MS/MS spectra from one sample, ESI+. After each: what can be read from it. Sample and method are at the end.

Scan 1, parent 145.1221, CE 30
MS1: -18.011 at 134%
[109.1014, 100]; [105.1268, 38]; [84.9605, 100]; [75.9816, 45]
Neutral losses: 2 H2O to 109.1014. C8H17O2+; most likely C8H16O2 as [M+H]+. No structure assigned. Much of the strong signal is not assigned to this ion. RT 568 s.

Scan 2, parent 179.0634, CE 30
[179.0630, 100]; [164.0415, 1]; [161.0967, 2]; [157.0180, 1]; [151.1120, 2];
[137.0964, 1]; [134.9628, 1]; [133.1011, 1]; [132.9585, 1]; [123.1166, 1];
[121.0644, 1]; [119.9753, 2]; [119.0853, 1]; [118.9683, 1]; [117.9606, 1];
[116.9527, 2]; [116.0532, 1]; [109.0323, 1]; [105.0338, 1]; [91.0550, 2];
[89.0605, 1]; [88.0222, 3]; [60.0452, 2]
Likely inorganic or metal-containing ion. A better scan would help confirm this. Estimated probability 0.78. RT 569 s.

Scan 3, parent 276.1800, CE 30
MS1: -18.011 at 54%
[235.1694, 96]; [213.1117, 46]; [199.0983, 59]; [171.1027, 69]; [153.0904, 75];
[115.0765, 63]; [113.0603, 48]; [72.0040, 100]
Best ion formula, uncertain: C13H26NO5+. A better scan would help confirm this. RT 571 s.

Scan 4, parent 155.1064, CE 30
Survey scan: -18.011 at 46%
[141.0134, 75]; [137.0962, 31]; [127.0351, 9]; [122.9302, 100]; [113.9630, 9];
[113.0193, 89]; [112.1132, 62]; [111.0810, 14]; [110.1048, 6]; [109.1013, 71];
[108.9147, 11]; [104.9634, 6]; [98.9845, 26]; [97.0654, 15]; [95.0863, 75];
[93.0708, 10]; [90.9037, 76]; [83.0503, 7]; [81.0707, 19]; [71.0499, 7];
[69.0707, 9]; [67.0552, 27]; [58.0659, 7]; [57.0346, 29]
Neutral losses: H2O to 137.0962, CH2O2 to 109.1013, C2H4O2 to 95.0863. Ion formula C9H15O2+; adduct and structure open. May be an in-source fragment. Much of the strong signal is not assigned to this ion. RT 571 s.

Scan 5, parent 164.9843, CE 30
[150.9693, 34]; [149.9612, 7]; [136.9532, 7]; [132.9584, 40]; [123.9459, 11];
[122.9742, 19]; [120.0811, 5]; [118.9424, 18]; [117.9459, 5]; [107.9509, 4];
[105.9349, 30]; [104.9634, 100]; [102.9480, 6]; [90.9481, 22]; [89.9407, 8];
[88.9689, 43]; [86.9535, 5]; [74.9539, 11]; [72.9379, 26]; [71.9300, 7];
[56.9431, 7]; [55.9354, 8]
Likely inorganic or metal-containing ion. Estimated probability 0.80. RT 572 s.

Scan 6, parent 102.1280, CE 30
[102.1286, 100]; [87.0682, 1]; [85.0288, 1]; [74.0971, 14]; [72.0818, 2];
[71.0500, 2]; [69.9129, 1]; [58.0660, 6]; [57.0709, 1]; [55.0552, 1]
Neutral losses: C2H4 to 74.0971. Peaks explained: 74.0971 C4H12N+, 72.0818 C4H10N+, 58.0660 C3H8N+, 57.0709 C4H9+, 55.0552 C4H7+. [M+H]+ of C6H15N, probably Triethylamine, CCN(CC)CC. Estimated probability 0.76. RT 573 s.
Chance of each structure for C6H15N [M+H]+: Triethylamine, CCN(CC)CC, p=76%; not listed, p=24%

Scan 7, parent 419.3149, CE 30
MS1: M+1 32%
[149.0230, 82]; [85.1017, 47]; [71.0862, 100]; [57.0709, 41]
Small ions: 85.1017 C6H13+, 71.0862 C5H11+. RT 573 s.

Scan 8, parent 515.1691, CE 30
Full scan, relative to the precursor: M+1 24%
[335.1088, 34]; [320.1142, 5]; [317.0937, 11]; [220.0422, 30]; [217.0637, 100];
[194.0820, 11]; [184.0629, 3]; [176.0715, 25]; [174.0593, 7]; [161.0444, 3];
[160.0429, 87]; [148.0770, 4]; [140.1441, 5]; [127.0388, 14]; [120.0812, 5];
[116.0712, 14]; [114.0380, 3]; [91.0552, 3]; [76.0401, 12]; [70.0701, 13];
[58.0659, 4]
Neutral losses: C6H12O6 to 335.1088. Small ions: 116.0712 C5H10NO2+, 76.0401 C2H6NO2+. RT 573 s.

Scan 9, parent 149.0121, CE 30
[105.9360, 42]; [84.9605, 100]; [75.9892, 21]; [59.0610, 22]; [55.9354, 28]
Likely inorganic or metal-containing ion. Estimated probability 0.65. RT 575 s.

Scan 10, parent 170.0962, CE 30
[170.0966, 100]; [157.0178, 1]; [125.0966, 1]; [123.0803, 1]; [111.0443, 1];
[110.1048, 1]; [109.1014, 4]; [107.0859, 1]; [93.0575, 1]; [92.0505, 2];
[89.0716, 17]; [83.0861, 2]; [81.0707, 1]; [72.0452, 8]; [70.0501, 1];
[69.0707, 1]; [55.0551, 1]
Ion formula C12H12N+; adduct and structure open. RT 575 s.

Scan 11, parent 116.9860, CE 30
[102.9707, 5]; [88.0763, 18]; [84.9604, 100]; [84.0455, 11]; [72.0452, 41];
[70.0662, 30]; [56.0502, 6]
Neutral losses: CH4O to 84.9604. RT 575 s.

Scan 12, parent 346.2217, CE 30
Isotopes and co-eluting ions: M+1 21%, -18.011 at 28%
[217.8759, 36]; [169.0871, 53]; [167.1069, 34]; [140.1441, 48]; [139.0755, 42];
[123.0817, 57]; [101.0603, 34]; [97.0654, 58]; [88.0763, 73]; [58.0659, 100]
Peaks explained: 97.0654 C6H9O+, 88.0763 C4H10NO+, 58.0659 C3H8N+. Best ion formula, uncertain: C17H32NO6+. Estimated probability 0.78. RT 576 s.

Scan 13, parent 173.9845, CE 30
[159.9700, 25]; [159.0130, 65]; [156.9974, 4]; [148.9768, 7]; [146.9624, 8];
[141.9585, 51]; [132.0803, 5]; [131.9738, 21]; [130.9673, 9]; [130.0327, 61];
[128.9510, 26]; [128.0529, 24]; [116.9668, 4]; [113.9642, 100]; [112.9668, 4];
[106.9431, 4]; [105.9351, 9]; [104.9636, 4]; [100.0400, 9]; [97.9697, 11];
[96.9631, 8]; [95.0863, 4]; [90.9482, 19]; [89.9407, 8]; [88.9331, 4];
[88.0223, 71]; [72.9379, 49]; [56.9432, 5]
Likely inorganic or metal-containing ion. Estimated probability 0.80. RT 576 s.

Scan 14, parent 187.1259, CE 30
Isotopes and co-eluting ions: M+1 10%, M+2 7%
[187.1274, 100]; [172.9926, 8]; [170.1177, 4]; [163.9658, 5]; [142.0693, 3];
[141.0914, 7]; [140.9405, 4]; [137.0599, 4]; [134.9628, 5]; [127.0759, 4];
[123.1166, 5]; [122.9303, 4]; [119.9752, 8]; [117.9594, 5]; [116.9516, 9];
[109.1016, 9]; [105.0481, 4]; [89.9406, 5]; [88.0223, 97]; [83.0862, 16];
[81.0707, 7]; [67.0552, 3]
Fragments: 88.0223 C3H6NS+, 83.0862 C6H11+. Tentatively 3-cyclohexyl-1,1-dimethylthiourea, CN(C)C(=S)NC1CCCCC1 (C9H18N2S, [M+H]+). Estimated probability 0.59. RT 576 s.
Chance of each structure for C9H18N2S [M+H]+: 3-cyclohexyl-1,1-dimethylthiourea, CN(C)C(=S)NC1CCCCC1, p=59%; not listed, p=41%

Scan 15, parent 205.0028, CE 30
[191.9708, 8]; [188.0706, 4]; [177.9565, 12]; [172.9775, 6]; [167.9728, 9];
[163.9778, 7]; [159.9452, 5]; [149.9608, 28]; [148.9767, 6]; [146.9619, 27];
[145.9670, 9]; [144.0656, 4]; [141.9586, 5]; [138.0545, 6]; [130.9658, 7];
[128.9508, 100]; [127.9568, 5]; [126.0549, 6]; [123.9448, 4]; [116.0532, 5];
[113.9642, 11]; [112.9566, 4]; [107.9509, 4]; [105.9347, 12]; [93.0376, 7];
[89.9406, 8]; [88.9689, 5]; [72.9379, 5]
Likely inorganic or metal-containing ion. Estimated probability 0.80. RT 577 s.

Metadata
Organism: Homo sapiens
Acquired on: Agilent 6545 QTOF
Preparation in this study: Cells washed with PBS, extracted with ice-cold 80% methanol by freeze-thaw cycles, lyophilized; reversed-phase C18 LC with Agilent 6545 QTOF, m/z 100-1200, DDA MS/MS.
Sample metadata: material: breast cancer cells; extract: 80% methanol; strain: MDA-MB-231; genotype: control (empty vector); chromatography: Reversed phase; Agilent InfityLab Poroshell 120 SB-C18 (100 x 2.1mm, 2.7um)
Project: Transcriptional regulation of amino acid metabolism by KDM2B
